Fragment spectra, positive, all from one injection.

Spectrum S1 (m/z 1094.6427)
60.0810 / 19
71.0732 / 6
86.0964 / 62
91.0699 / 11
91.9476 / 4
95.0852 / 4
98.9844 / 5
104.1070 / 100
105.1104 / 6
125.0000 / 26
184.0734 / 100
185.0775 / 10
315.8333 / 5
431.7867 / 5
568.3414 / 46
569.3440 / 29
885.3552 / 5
Low-mass fragments fit 104.1070 C5H14NO+, 86.0964 C5H12N+, 60.0810 C3H10N+. Possible markers: 104.1070 (choline). Retention time: 7.3 min.

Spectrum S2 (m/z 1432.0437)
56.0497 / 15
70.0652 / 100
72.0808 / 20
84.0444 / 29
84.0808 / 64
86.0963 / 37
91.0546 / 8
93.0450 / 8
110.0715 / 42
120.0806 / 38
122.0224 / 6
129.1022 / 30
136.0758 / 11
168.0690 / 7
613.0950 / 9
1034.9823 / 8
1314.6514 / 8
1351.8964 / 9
Low-mass fragments fit 136.0758 C8H10NO+, 129.1022 C6H13N2O+, 110.0715 C5H8N3+, 93.0450 C5H5N2+, 91.0546 C7H7+, 86.0963 C5H12N+, 84.0808 C5H10N+, 84.0444 C4H6NO+, 72.0808 C4H10N+, 70.0652 C4H8N+, 56.0497 C3H6N+. Possible markers: 110.0715 (histidine immonium), 86.0963 (leucine or isoleucine immonium), 84.0808 (lysine or pipecolate immonium). Retention time: 6.8 min.

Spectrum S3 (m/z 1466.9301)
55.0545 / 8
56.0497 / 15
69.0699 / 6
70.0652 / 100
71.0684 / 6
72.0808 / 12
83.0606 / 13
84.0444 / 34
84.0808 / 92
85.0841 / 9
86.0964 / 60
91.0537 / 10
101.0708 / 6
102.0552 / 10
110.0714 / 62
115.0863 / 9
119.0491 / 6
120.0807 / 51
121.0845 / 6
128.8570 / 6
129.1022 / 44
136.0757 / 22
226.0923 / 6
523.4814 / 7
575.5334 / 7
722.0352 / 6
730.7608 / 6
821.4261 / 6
Low-mass fragments fit 136.0757 C8H10NO+, 129.1022 C6H13N2O+, 115.0863 C5H11N2O+, 110.0714 C5H8N3+, 102.0552 C4H8NO2+, 101.0708 C4H9N2O+, 91.0537 C7H7+, 86.0964 C5H12N+, 84.0808 C5H10N+, 84.0444 C4H6NO+, 83.0606 C4H7N2+, 72.0808 C4H10N+, 70.0652 C4H8N+, 69.0699 C5H9+, 56.0497 C3H6N+, 55.0545 C4H7+. Possible markers: 136.0757 (tyrosine immonium), 110.0714 (histidine immonium), 86.0964 (leucine or isoleucine immonium). Retention time: 6.5 min.

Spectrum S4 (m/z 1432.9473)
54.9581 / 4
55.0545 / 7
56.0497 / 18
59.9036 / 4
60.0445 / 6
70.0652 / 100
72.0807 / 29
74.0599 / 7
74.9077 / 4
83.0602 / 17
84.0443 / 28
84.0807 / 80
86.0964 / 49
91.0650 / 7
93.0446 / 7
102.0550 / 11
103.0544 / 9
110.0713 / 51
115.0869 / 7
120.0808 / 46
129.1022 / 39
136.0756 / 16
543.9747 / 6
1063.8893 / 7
Low-mass fragments fit 136.0756 C8H10NO+, 129.1022 C6H13N2O+, 115.0869 C5H11N2O+, 110.0713 C5H8N3+, 103.0544 C8H7+, 102.0550 C4H8NO2+, 93.0446 C5H5N2+, 86.0964 C5H12N+, 84.0807 C5H10N+, 84.0443 C4H6NO+, 83.0602 C4H7N2+, 74.0599 C3H8NO+, 72.0807 C4H10N+, 70.0652 C4H8N+, 60.0445 C2H6NO+, 56.0497 C3H6N+, 55.0545 C4H7+. Possible markers: 136.0756 (tyrosine immonium), 110.0713 (histidine immonium), 86.0964 (leucine or isoleucine immonium). Retention time: 7.1 min.

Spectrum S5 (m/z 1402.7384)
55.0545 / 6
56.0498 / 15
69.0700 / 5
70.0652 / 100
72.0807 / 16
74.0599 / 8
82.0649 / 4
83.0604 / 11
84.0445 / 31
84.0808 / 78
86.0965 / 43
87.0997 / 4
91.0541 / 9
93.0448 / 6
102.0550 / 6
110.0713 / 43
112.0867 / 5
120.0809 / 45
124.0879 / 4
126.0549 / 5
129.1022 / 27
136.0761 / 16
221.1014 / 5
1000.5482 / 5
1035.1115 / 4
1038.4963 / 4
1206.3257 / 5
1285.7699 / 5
Low-mass fragments fit 136.0761 C8H10NO+, 129.1022 C6H13N2O+, 112.0867 C5H10N3+, 110.0713 C5H8N3+, 102.0550 C4H8NO2+, 93.0448 C5H5N2+, 91.0541 C7H7+, 86.0965 C5H12N+, 84.0808 C5H10N+, 84.0445 C4H6NO+, 83.0604 C4H7N2+, 74.0599 C3H8NO+, 72.0807 C4H10N+, 70.0652 C4H8N+, 69.0700 C5H9+, 56.0498 C3H6N+, 55.0545 C4H7+. Possible markers: 136.0761 (tyrosine immonium), 110.0713 (histidine immonium), 86.0965 (leucine or isoleucine immonium). Retention time: 6.6 min.

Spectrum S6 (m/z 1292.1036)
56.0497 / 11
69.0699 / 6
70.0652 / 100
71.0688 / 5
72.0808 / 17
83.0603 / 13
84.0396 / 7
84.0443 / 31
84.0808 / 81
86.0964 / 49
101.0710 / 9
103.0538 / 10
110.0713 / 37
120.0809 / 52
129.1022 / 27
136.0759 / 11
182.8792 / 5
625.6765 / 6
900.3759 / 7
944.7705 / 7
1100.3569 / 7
Low-mass fragments fit 136.0759 C8H10NO+, 129.1022 C6H13N2O+, 110.0713 C5H8N3+, 103.0538 C8H7+, 101.0710 C4H9N2O+, 86.0964 C5H12N+, 84.0808 C5H10N+, 84.0443 C4H6NO+, 83.0603 C4H7N2+, 72.0808 C4H10N+, 70.0652 C4H8N+, 69.0699 C5H9+, 56.0497 C3H6N+. Possible markers: 110.0713 (histidine immonium), 86.0964 (leucine or isoleucine immonium), 84.0808 (lysine or pipecolate immonium). Retention time: 6.2 min.

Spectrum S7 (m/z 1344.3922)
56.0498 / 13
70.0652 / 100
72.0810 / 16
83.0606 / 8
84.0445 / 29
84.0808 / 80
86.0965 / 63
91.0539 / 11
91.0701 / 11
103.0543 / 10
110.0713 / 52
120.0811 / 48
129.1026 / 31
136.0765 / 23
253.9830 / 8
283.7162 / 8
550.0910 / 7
Low-mass fragments fit 129.1026 C6H13N2O+, 110.0713 C5H8N3+, 103.0543 C8H7+, 91.0539 C7H7+, 86.0965 C5H12N+, 84.0808 C5H10N+, 84.0445 C4H6NO+, 83.0606 C4H7N2+, 72.0810 C4H10N+, 70.0652 C4H8N+, 56.0498 C3H6N+. Possible markers: 110.0713 (histidine immonium), 86.0965 (leucine or isoleucine immonium), 84.0808 (lysine or pipecolate immonium). Retention time: 6.1 min.

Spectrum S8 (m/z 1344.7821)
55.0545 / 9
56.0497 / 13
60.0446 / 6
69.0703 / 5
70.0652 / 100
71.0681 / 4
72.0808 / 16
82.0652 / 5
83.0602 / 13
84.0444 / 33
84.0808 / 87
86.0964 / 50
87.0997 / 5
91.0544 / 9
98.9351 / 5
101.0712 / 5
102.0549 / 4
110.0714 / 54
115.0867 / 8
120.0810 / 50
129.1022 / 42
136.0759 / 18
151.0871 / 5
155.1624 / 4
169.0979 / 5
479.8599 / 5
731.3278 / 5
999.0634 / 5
Low-mass fragments fit 151.0871 C8H11N2O+, 136.0759 C8H10NO+, 129.1022 C6H13N2O+, 115.0867 C5H11N2O+, 110.0714 C5H8N3+, 101.0712 C4H9N2O+, 91.0544 C7H7+, 86.0964 C5H12N+, 84.0808 C5H10N+, 84.0444 C4H6NO+, 83.0602 C4H7N2+, 72.0808 C4H10N+, 70.0652 C4H8N+, 69.0703 C5H9+, 60.0446 C2H6NO+, 56.0497 C3H6N+, 55.0545 C4H7+. Possible markers: 136.0759 (tyrosine immonium), 110.0714 (histidine immonium), 86.0964 (leucine or isoleucine immonium). Retention time: 6.8 min.

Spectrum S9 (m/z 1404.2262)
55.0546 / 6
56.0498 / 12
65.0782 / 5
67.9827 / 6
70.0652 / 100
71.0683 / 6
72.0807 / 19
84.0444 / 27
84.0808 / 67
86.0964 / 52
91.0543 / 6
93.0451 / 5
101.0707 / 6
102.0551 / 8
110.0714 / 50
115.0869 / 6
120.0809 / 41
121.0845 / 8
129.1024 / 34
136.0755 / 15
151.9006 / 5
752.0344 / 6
Low-mass fragments fit 136.0755 C8H10NO+, 129.1024 C6H13N2O+, 115.0869 C5H11N2O+, 110.0714 C5H8N3+, 102.0551 C4H8NO2+, 101.0707 C4H9N2O+, 93.0451 C5H5N2+, 91.0543 C7H7+, 86.0964 C5H12N+, 84.0808 C5H10N+, 84.0444 C4H6NO+, 72.0807 C4H10N+, 70.0652 C4H8N+, 56.0498 C3H6N+, 55.0546 C4H7+. Possible markers: 136.0755 (tyrosine immonium), 110.0714 (histidine immonium), 86.0964 (leucine or isoleucine immonium). Retention time: 6.6 min.

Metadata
Organism or sample type: Mus musculus
Mass spectrometer: Q Exactive
Sample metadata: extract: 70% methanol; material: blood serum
Dataset: BAAT knockout mouse metabolome
